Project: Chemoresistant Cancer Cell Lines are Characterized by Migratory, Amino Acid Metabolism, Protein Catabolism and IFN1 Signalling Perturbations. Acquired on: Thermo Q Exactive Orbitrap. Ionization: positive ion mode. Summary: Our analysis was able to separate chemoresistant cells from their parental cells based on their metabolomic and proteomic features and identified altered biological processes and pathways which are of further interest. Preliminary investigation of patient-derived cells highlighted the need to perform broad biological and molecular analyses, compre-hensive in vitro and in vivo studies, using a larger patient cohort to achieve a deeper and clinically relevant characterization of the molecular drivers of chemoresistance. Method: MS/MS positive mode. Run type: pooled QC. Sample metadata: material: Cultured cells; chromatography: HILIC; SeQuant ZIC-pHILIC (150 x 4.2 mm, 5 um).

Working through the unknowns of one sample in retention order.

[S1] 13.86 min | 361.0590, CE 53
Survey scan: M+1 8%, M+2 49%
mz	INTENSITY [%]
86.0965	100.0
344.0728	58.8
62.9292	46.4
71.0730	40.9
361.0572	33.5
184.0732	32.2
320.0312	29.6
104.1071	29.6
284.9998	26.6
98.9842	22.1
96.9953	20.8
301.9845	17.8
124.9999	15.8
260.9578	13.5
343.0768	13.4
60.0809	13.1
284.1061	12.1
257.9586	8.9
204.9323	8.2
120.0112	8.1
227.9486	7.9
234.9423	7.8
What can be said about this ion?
Fragments with one fitting formula: 104.1071 C5H14NO+, 86.0965 C5H12N+, 60.0809 C3H10N+. Often a marker: 104.1071 (choline); isomers are possible.

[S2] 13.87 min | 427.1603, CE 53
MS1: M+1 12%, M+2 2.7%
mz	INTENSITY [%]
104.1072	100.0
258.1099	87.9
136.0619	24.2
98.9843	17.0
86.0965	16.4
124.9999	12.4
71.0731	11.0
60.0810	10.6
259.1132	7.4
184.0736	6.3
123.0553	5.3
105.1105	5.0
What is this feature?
Fragments with one fitting formula: 136.0619 C5H6N5+, 123.0553 C6H7N2O+, 104.1072 C5H14NO+, 86.0965 C5H12N+, 60.0810 C3H10N+. Often a marker: 136.0619 (protonated adenine), 104.1072 (choline); isomers are possible.

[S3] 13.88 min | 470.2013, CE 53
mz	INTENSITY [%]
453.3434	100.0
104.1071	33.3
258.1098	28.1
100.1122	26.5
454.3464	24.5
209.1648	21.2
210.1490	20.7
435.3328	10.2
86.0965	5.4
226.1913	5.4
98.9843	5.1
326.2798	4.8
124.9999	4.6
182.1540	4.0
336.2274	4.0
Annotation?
Fragments with one fitting formula: 104.1071 C5H14NO+, 100.1122 C6H14N+, 86.0965 C5H12N+. Often a marker: 104.1071 (choline); isomers are possible. The spectrum may be mixed.
